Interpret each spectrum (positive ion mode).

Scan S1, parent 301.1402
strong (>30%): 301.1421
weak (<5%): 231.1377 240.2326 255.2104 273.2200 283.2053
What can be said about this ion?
The ion is C16H22NaO4+. Another ion of the same compound would help confirm this. tR 428 s.

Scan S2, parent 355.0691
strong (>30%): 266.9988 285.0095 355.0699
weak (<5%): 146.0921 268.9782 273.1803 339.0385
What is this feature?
Reads as siloxane background ion. tR 438 s.

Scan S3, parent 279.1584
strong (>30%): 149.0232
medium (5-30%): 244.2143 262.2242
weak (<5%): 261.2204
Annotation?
Ion C16H23O4+, likely [M+H]+ of C16H22O4; structure open. Class: Benzene and substituted derivatives. A better scan would help confirm this. tR 440 s.
Peak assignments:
- 149.0232: C8H5O3+
Possible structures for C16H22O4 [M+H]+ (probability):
- Dibutyl phthalate, CCCCOC(=O)c1ccccc1C(=O)OCCCC (0.31)
- Diisobutyl phthalate, CC(C)COC(=O)c1ccccc1C(=O)OCC(C)C (0.06)
- Octyl hydrogen phthalate, CCCCCCCCOC(=O)c1ccccc1C(=O)O (0.06)
- something else (0.57)

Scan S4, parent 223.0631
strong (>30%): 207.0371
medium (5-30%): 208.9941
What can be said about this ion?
Reads as siloxane background ion. A better scan would help confirm this. tR 443 s.

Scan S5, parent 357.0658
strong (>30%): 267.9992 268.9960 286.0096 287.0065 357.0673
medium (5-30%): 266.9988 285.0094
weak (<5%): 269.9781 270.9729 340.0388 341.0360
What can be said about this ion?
Ranked ion formulas (unconfirmed): C14H18N2O5PS+ 0.18; C15H12F3N2O5+ 0.10; C15H18ClN2O4S+ 0.09. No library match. tR 446 s.

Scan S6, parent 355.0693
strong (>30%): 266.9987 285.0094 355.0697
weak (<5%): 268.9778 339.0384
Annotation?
Reads as siloxane background ion. tR 448 s.

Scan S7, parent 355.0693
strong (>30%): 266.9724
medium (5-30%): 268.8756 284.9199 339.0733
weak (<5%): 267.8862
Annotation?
Reads as siloxane background ion. A better scan would help confirm this. tR 448 s.

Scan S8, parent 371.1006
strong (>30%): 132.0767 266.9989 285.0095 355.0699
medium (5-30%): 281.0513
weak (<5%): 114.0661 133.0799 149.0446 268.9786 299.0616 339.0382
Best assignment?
Reads as siloxane background ion. tR 448 s.

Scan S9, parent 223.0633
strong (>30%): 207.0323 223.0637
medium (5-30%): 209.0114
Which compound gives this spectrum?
Reads as siloxane background ion. tR 451 s.

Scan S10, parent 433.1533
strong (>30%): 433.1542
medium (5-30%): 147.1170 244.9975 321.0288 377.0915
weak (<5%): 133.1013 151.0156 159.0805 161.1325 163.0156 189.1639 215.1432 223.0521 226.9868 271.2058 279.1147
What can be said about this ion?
Mass differences fit C4H8 to 377.0915. Ranked ion formulas (unconfirmed): C20H25N4O5S+ 0.21. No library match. tR 452 s.

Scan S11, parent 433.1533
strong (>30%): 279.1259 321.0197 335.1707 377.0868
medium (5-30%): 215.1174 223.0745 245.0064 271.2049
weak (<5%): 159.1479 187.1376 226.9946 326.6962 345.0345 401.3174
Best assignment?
Ranked ion formulas (unconfirmed): C21H26N2O6P+ 0.17. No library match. tR 452 s.

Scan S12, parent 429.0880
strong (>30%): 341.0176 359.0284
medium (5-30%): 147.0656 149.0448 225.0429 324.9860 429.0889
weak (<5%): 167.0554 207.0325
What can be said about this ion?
Reads as siloxane background ion. tR 454 s.

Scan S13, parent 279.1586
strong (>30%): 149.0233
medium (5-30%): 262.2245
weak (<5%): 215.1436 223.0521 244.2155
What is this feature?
Ion C16H23O4+, likely [M+H]+ of C16H22O4; structure open. Class: Benzene and substituted derivatives. tR 454 s.
Peak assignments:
- 149.0233: C8H5O3+
- 215.1436: C15H19O+
Possible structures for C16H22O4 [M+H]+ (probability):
- Dibutyl phthalate, CCCCOC(=O)c1ccccc1C(=O)OCCCC (0.30)
- MEHP, CCCCC(CC)COC(=O)c1ccccc1C(=O)O (0.17)
- Diisobutyl phthalate, CC(C)COC(=O)c1ccccc1C(=O)OCC(C)C (0.13)
- Octyl hydrogen phthalate, CCCCCCCCOC(=O)c1ccccc1C(=O)O (0.06)
- something else (0.34)

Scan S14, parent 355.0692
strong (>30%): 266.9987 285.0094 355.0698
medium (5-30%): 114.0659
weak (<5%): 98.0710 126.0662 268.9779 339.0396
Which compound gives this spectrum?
Reads as siloxane background ion. tR 456 s.

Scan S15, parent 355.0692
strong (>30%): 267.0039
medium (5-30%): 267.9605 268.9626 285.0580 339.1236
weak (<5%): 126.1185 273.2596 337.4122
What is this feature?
Reads as siloxane background ion. A better scan would help confirm this. tR 456 s.

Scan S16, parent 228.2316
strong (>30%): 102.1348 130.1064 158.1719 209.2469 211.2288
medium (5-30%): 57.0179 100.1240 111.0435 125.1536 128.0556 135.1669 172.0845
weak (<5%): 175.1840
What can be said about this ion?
Tentative composition C14H30NO+. A better scan would help confirm this. tR 458 s.

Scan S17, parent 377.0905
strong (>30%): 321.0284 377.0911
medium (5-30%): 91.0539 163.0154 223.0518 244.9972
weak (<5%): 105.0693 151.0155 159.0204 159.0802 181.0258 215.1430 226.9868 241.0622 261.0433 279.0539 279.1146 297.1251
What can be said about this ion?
Mass differences fit C4H8 to 321.0284, H3PO4 to 279.1146. No confident formula. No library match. tR 458 s.

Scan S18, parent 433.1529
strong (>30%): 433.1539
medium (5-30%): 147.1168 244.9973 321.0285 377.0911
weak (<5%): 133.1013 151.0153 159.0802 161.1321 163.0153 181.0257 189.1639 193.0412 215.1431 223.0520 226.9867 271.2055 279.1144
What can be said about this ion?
Mass differences fit C4H8 to 377.0911. Ranked ion formulas (unconfirmed): C20H25N4O5S+ 0.14. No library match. tR 460 s.

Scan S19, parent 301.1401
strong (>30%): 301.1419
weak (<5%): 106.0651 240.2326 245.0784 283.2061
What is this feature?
The ion is C16H22NaO4+. Another ion of the same compound would help confirm this. tR 461 s.

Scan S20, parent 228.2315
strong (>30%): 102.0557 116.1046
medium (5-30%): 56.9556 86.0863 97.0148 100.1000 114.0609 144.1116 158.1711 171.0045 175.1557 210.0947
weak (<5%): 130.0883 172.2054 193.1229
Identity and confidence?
Tentative composition C14H30NO+. A better scan would help confirm this. Much of the strong signal is not assigned to this ion. tR 467 s.

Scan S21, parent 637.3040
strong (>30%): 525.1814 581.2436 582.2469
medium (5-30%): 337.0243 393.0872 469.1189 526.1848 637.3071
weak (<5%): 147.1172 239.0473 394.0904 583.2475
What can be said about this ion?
Tentative composition C33H51O8P2+. tR 468 s.
Peak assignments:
- 393.0872: C15H23O8P2+
- 469.1189: C21H27O8P2+
- 525.1814: C25H35O8P2+
- 581.2436: C29H43O8P2+
- 637.3071: C33H51O8P2+ precursor

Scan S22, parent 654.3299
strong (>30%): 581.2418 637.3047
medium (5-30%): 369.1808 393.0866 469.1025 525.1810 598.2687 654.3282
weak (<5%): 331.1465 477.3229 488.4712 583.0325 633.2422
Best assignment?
Tentative composition C33H54NO8P2+. tR 470 s.
Peak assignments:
- 369.1808: C19H30O5P+
- 393.0866: C15H23O8P2+
- 525.1810: C25H35O8P2+
- 581.2418: C29H43O8P2+
- 598.2687: C29H46NO8P2+
- 637.3047: C33H51O8P2+
- 654.3282: C33H54NO8P2+ precursor
Possible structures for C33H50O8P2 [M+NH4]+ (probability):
- CC(C)(C)c1ccc(OP2(=O)OCC3(CO2)COP(=O)(Oc2ccc(C(C)(C)C)cc2C(C)(C)C)OC3)c(C(C)(C)C)c1 (0.33)
- something else (0.67)

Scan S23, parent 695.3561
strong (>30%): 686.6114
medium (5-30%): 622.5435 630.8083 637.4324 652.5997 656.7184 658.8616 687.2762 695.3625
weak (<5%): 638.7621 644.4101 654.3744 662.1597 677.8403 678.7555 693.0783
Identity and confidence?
Tentative composition C35H57N2O8P2+. Another ion of the same compound would help confirm this. Much of the strong signal is not assigned to this ion. tR 470 s.

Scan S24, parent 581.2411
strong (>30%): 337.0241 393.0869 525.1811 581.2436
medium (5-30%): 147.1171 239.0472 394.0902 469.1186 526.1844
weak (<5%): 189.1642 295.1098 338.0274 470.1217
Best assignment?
Mass differences fit C4H8 to 525.1811. Small ions: 147.1171 C11H15+. No confident formula. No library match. tR 471 s.

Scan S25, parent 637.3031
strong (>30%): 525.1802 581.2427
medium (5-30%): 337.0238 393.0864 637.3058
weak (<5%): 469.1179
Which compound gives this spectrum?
Tentative composition C33H51O8P2+. Another ion of the same compound would help confirm this. tR 476 s.
Peak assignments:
- 393.0864: C15H23O8P2+
- 469.1179: C21H27O8P2+
- 525.1802: C25H35O8P2+
- 581.2427: C29H43O8P2+
- 637.3058: C33H51O8P2+ precursor

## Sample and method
Acquired on: LTQ Velos ETD
Run type: pooled QC
Method: lipidomics LC-MS/MS positive mode
Dataset: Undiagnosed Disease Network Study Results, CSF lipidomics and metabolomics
